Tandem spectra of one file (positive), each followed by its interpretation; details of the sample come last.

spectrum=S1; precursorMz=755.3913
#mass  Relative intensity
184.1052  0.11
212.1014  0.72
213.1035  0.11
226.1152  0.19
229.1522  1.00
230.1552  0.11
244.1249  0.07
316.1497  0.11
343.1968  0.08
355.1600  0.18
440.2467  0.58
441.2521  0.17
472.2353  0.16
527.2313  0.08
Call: Likely formula C33H54N8O12 ([M+H]+, ion C33H55N8O12+). Confidence 0.78. It comes off at 213 s.
Fragment ions: 229.1522 = C11H21N2O3+; 226.1152 = C10H16N3O3+; 212.1014 = C9H14N3O3+; 184.1052 = C8H14N3O2+

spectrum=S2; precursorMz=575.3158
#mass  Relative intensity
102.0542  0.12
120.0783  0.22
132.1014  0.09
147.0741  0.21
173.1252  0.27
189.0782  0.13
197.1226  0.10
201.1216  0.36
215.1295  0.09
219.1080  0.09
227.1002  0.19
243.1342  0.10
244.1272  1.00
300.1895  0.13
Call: Fragments with one fitting formula: 102.0542 C4H8NO2+. It comes off at 214 s.

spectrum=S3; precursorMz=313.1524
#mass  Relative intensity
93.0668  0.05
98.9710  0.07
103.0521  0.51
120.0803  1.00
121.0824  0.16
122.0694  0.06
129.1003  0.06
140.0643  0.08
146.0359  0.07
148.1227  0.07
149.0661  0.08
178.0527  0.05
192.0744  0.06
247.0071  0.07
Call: [M+H]+ of C18H20N2O3; probably Phe-Phe, NC(Cc1ccccc1)C(=O)NC(Cc1ccccc1)C(=O)O or a near isomer. Class: Carboxylic acids and derivatives. Confidence 0.85. It comes off at 214 s.
Fragment ions: 129.1003 = C6H13N2O+; 120.0803 = C8H10N+; 103.0521 = C8H7+
Chance of each structure for C18H20N2O3 [M+H]+: Phe-Phe, NC(Cc1ccccc1)C(=O)NC(Cc1ccccc1)C(=O)O, p=0.85; other, p=0.15

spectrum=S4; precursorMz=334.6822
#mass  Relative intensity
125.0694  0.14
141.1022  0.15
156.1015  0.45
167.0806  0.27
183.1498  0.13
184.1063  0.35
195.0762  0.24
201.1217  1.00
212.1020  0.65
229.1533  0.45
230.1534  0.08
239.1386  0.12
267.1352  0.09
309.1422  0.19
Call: No annotation. It comes off at 215 s.

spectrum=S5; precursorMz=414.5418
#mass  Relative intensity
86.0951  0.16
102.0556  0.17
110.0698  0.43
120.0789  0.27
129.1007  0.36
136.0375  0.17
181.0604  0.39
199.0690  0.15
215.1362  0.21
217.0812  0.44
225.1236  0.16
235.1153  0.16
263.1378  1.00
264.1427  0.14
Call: Fragments with one fitting formula: 86.0951 C5H12N+. It comes off at 216 s.

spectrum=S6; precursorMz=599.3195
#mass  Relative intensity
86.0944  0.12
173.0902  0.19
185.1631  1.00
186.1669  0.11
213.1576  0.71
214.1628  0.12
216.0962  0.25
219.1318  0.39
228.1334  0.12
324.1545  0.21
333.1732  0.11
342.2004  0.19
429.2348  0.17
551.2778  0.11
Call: Fragments with one fitting formula: 86.0944 C5H12N+. It comes off at 217 s.

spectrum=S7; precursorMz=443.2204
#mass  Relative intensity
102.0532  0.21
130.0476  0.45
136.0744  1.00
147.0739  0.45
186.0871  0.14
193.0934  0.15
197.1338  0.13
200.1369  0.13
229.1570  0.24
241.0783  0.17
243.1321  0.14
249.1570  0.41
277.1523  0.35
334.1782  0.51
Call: Fragments with one fitting formula: 147.0739 C5H11N2O3+, 102.0532 C4H8NO2+. It comes off at 222 s.

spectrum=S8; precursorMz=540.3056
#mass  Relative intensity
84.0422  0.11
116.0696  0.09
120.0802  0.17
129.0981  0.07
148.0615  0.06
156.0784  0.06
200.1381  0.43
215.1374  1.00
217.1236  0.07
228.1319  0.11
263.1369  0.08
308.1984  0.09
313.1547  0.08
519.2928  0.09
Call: Fragments with one fitting formula: 120.0802 C8H10N+, 116.0696 C5H10NO2+. It comes off at 222 s.

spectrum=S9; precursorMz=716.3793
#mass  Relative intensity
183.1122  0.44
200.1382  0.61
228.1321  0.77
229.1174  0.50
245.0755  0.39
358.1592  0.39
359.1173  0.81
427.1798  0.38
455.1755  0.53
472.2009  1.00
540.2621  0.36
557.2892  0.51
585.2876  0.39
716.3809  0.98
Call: Likely formula C31H53N7O12 ([M+H]+, ion C31H54N7O12+). Confidence 0.80. It comes off at 225 s.
Fragment ions: 716.3809 = C31H54N7O12+ (precursor); 472.2009 = C19H30N5O9+; 455.1755 = C19H27N4O9+; 228.1321 = C10H18N3O3+; 200.1382 = C9H18N3O2+; 183.1122 = C9H15N2O2+

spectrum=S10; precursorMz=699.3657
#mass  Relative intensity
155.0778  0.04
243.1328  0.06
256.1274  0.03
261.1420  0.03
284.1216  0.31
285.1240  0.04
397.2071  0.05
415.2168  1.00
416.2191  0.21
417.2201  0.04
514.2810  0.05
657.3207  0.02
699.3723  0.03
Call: No annotation. It comes off at 227 s.

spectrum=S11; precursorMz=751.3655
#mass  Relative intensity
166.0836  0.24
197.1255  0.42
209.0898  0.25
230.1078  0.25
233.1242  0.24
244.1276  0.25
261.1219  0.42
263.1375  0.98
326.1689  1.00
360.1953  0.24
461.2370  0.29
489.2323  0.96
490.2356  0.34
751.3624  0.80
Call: [M+H]+ of C38H50N6O10; probably CC(C)C(NC(=O)C1CCCN1C(=O)C(N)Cc1ccc(O)cc1)C(=O)NC(CCC(=O)O)C(=O)N1CCCC1C(=O)NC(Cc1ccccc1)C(=O)O or a near isomer. Class: Carboxylic acids and derivatives. Confidence 0.75. It comes off at 230 s.
Fragment ions: 751.3624 = C38H51N6O10+ (precursor); 244.1276 = C10H18N3O4+; 209.0898 = C10H13N2O3+; 197.1255 = C10H17N2O2+; 166.0836 = C9H12NO2+
Chance of each structure for C38H50N6O10 [M+H]+: CC(C)C(NC(=O)C1CCCN1C(=O)C(N)Cc1ccc(O)cc1)C(=O)NC(CCC(=O)O)C(=O)N1CCCC1C(=O)NC(Cc1ccccc1)C(=O)O, p=0.75; other, p=0.25

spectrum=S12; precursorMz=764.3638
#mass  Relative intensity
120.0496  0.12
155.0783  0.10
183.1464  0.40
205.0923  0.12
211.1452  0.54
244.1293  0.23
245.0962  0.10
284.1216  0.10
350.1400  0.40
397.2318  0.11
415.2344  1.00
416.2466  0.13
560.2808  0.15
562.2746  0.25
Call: Unknown. It comes off at 230 s.

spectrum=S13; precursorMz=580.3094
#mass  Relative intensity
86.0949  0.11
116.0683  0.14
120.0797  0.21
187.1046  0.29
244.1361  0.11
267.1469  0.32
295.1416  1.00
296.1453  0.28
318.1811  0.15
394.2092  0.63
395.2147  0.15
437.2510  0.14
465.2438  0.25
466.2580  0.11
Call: Best ion formula, uncertain: C31H42N5O6+. Confidence 0.61. It comes off at 230 s.
Fragment ions: 465.2438 = C26H33N4O4+; 295.1416 = C18H19N2O2+; 267.1469 = C17H19N2O+; 244.1361 = C9H18N5O3+; 187.1046 = C8H15N2O3+; 120.0797 = C8H10N+; 116.0683 = C5H10NO2+; 86.0949 = C5H12N+
Chance of each structure for C31H41N5O6 [M+H]+: CC(NC(=O)C(NC(=O)C(Cc1ccccc1)NC(=O)C(N)Cc1ccccc1)C(C)C)C(=O)N1CCCC1C(=O)O, p=0.39; other, p=0.61

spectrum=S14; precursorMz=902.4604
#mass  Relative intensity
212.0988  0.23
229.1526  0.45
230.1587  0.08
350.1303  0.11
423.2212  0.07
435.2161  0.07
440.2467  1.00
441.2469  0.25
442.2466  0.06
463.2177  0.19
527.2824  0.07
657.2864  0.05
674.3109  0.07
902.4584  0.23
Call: [M+H]+ of C42H63N9O13; a weak lead is CCC(C)C(NC(=O)C1CCCN1C(=O)C(CC(N)=O)NC(=O)C1CCCN1C(=O)C(NC(=O)C(CC(=O)O)NC(=O)C(CO)NC(=O)C(N)Cc1ccccc1)C(C)CC)C(=O)O or something close to it. Class: Peptidomimetics. Confidence 0.50. It comes off at 231 s.
Fragment ions: 902.4584 = C42H64N9O13+ (precursor); 229.1526 = C11H21N2O3+
Chance of each structure for C42H63N9O13 [M+H]+: CCC(C)C(NC(=O)C1CCCN1C(=O)C(CC(N)=O)NC(=O)C1CCCN1C(=O)C(NC(=O)C(CC(=O)O)NC(=O)C(CO)NC(=O)C(N)Cc1ccccc1)C(C)CC)C(=O)O, p=0.28; other, p=0.72

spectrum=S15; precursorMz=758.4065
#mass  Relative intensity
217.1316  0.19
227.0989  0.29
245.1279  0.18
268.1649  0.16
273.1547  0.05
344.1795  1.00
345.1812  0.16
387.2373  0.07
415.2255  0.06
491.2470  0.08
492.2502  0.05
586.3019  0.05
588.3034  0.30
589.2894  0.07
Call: Likely formula C37H55N7O10 ([M+H]+, ion C37H56N7O10+). Class: Carboxylic acids and derivatives. Confidence 0.84. It comes off at 231 s.
Fragment ions: 217.1316 = C13H17N2O+
Chance of each structure for C37H55N7O10 [M+H]+: CC(NC(=O)C(N)C(C)C)C(=O)N1CCCC1C(=O)NC(Cc1ccccc1)C(=O)N1CCCC1C(=O)NC(CCC(=O)O)C(=O)NC(C(=O)O)C(C)C (in silico), p=0.22; other, p=0.78

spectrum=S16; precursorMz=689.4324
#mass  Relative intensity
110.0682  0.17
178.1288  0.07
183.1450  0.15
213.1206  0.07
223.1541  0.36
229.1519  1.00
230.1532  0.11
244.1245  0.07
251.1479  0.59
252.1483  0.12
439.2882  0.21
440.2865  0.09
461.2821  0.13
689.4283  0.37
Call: Likely formula C34H56N8O7 ([M+H]+, ion C34H57N8O7+). Confidence 0.94. It comes off at 234 s.
Fragment ions: 689.4283 = C34H57N8O7+ (precursor); 223.1541 = C11H19N4O+; 178.1288 = C5H16N5O2+
Chance of each structure for C34H56N8O7 [M+H]+: CC(C)CC(NC(=O)C1CCCN1C(=O)C(CC(C)C)NC(=O)C1CCCN1C(=O)C(CC(C)C)NC(=O)C(N)Cc1cnc[nH]1)C(=O)O, p=0.28; other, p=0.72

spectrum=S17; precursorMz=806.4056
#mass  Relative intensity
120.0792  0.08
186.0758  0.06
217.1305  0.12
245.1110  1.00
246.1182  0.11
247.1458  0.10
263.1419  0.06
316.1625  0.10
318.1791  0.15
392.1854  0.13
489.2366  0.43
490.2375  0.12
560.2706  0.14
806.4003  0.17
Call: [M+H]+ of C41H55N7O10; a weak lead is CC(NC(=O)C(NC(=O)C(N)Cc1ccccc1)C(C)C)C(=O)N1CCCC1C(=O)NC(Cc1ccccc1)C(=O)N1CCCC1C(=O)NC(CCC(=O)O)C(=O)O or something close to it. Class: Carboxylic acids and derivatives. Confidence 0.57. It comes off at 235 s.
Fragment ions: 806.4003 = C41H56N7O10+ (precursor); 316.1625 = C17H22N3O3+; 247.1458 = C19H19+; 246.1182 = C8H16N5O4+; 217.1305 = C13H17N2O+; 120.0792 = C8H10N+
Chance of each structure for C41H55N7O10 [M+H]+: CC(NC(=O)C(NC(=O)C(N)Cc1ccccc1)C(C)C)C(=O)N1CCCC1C(=O)NC(Cc1ccccc1)C(=O)N1CCCC1C(=O)NC(CCC(=O)O)C(=O)O, p=0.57; other, p=0.43

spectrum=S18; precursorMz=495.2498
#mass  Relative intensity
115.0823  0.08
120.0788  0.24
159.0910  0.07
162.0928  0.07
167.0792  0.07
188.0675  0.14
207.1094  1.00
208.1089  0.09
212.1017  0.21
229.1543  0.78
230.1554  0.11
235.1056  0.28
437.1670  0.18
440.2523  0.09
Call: Best ion formula, uncertain: C22H35N6O7+. This spectrum alone may not be enough to confirm it. Confidence 0.63. It comes off at 236 s.
Fragment ions: 235.1056 = C12H15N2O3+; 212.1017 = C9H14N3O3+; 208.1089 = C15H14N+; 207.1094 = C11H15N2O2+; 188.0675 = C11H10NO2+; 167.0792 = C8H11N2O2+; 159.0910 = C10H11N2+; 120.0788 = C8H10N+
Chance of each structure for C22H34N6O7 [M+H]+: NCC(=O)N1CCCC1C(=O)N1CCCC1C(=O)N1CCCC1C(=O)NC(CCC(N)=O)C(=O)O (in silico), p=0.12; other, p=0.88

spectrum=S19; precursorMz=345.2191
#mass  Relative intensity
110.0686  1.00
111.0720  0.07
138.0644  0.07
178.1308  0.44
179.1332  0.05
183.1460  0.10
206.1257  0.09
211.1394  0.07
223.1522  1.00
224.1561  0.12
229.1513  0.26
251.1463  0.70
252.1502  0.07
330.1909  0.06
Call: Likely magnesium adduct ion: MgC13H34N2O5Na+. Confidence 0.51. It comes off at 237 s.

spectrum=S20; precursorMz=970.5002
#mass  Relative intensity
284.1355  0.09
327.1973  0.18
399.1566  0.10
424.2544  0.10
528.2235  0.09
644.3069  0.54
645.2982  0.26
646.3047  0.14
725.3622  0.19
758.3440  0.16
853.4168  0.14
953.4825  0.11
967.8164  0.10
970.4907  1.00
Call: Best ion formula, uncertain: C45H68N11O13+. This spectrum alone may not be enough to confirm it. Confidence 0.55. It comes off at 241 s.

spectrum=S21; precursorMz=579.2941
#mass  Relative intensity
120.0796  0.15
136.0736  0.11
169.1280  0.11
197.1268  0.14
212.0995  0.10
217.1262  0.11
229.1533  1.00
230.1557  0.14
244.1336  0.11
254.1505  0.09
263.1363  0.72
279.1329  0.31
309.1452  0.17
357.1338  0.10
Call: Best ion formula, uncertain: C28H43N4O9+. This spectrum alone may not be enough to confirm it. Confidence 0.52. It comes off at 243 s.
Fragment ions: 357.1338 = C14H21N4O7+; 309.1452 = C20H21O3+; 263.1363 = C14H19N2O3+; 254.1505 = C17H20NO+; 229.1533 = C11H21N2O3+; 217.1262 = C8H17N4O3+; 212.0995 = C9H14N3O3+; 197.1268 = C10H17N2O2+; 136.0736 = C8H10NO+; 120.0796 = C8H10N+

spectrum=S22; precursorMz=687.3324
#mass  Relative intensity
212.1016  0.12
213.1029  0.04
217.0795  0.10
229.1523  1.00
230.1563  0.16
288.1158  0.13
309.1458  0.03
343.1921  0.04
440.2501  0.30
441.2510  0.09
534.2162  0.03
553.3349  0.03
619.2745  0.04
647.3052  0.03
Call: Not annotated. It comes off at 244 s.

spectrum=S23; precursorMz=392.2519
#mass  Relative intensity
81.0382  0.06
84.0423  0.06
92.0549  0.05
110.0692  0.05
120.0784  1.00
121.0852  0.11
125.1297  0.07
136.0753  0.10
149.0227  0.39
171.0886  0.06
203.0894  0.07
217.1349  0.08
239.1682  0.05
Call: Best ion formula, uncertain: C21H34N3O4+. Confidence 0.82. It comes off at 246 s.
Fragment ions: 171.0886 = C11H11N2+; 149.0227 = C8H5O3+; 136.0753 = C8H10NO+; 125.1297 = C9H17+; 121.0852 = C5H13O3+; 120.0784 = C8H10N+; 110.0692 = C5H8N3+; 84.0423 = C4H6NO+
Chance of each structure for C21H33N3O4 [M+H]+: Phe-Ile-Ile, CCC(C)C(NC(=O)C(NC(=O)C(N)Cc1ccccc1)C(C)CC)C(=O)O, p=0.13; Phe-Leu-Ile, CCC(C)C(NC(=O)C(CC(C)C)NC(=O)C(N)Cc1ccccc1)C(=O)O, p=0.04; other, p=0.83

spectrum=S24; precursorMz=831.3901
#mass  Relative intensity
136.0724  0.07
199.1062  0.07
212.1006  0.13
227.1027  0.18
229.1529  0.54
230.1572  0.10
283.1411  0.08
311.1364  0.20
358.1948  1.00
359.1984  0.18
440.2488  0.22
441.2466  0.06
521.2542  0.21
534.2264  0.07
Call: Best ion formula, uncertain: C43H55N6O11+. Confidence 0.56. It comes off at 249 s.
Fragment ions: 311.1364 = C18H19N2O3+; 283.1411 = C17H19N2O2+; 229.1529 = C11H21N2O3+; 212.1006 = C9H14N3O3+; 199.1062 = C9H15N2O3+

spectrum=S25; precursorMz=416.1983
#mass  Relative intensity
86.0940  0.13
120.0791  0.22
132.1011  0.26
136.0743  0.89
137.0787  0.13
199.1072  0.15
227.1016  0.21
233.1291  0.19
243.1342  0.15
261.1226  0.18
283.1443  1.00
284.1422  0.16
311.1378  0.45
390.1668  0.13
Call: Fragments with one fitting formula: 86.0940 C5H12N+. Formula candidates: C22H30N3O3S+, score 0.19. It comes off at 251 s.

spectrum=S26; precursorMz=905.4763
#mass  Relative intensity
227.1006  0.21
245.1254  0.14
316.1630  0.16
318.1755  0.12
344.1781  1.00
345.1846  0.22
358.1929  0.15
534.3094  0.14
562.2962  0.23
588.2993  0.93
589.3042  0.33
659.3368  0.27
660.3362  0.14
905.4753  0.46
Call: [M+H]+ of C46H64N8O11; a weak lead is CC(NC(=O)C(NC(=O)C(N)Cc1ccccc1)C(C)C)C(=O)N1CCCC1C(=O)NC(Cc1ccccc1)C(=O)N1CCCC1C(=O)NC(CCC(=O)O)C(=O)NC(C(=O)O)C(C)C or something close to it. Class: Carboxylic acids and derivatives. Confidence 0.64. It comes off at 255 s.
Chance of each structure for C46H64N8O11 [M+H]+: CC(NC(=O)C(NC(=O)C(N)Cc1ccccc1)C(C)C)C(=O)N1CCCC1C(=O)NC(Cc1ccccc1)C(=O)N1CCCC1C(=O)NC(CCC(=O)O)C(=O)NC(C(=O)O)C(C)C, p=0.64; other, p=0.36

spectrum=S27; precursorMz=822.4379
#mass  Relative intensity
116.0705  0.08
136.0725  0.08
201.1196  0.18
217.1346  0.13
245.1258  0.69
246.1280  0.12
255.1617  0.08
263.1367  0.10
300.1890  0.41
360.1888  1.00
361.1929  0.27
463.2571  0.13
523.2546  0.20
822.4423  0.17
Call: Likely formula C42H59N7O10 ([M+H]+, ion C42H60N7O10+). Class: Carboxylic acids and derivatives. Confidence 0.85. It comes off at 255 s.
Fragment ions: 263.1367 = C14H19N2O3+; 245.1258 = C14H17N2O2+; 116.0705 = C5H10NO2+
Chance of each structure for C42H59N7O10 [M+H]+: CC(C)CC(NC(=O)C(N)CO)C(=O)NC(C(=O)NC(Cc1ccc(O)cc1)C(=O)N1CCCC1C(=O)NC(Cc1ccccc1)C(=O)N1CCCC1C(=O)O)C(C)C (in silico), p=0.11; CCC(C)C(NC(=O)C(N)CO)C(=O)NC(C(=O)NC(Cc1ccc(O)cc1)C(=O)N1CCCC1C(=O)NC(Cc1ccccc1)C(=O)N1CCCC1C(=O)O)C(C)C (in silico), p=0.04; other, p=0.85

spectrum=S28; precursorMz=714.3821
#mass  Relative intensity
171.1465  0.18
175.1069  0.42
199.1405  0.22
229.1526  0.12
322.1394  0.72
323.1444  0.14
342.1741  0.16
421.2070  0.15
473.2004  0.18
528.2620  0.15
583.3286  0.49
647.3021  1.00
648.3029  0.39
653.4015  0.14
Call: Unknown. It comes off at 256 s.

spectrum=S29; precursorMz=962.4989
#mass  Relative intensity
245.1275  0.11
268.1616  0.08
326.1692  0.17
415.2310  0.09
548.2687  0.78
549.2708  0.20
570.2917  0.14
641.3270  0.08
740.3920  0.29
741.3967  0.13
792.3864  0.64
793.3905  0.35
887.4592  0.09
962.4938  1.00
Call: Likely formula C48H67N9O12 ([M+H]+, ion C48H68N9O12+). Class: Carboxylic acids and derivatives. Confidence 0.84. It comes off at 257 s.
Fragment ions: 962.4938 = C48H68N9O12+ (precursor); 887.4592 = C46H63N8O10+
Chance of each structure for C48H67N9O12 [M+H]+: CC(NC(=O)C(N)C(C)C)C(=O)N1CCCC1C(=O)NC(Cc1ccccc1)C(=O)N1CCCC1C(=O)NC(CCC(=O)O)C(=O)NC(C(=O)NC(Cc1ccccc1)C(=O)NCC(=O)O)C(C)C (in silico), p=0.14; other, p=0.86

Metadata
Organism: Mus musculus
Acquired on: maXis
Preparation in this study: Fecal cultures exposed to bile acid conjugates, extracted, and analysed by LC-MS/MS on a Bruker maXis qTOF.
Sample metadata: material: fecal culture; dose: 25 uM; method: LC-MS maXis; treatment: Leu-conjugated bile acid
Dataset: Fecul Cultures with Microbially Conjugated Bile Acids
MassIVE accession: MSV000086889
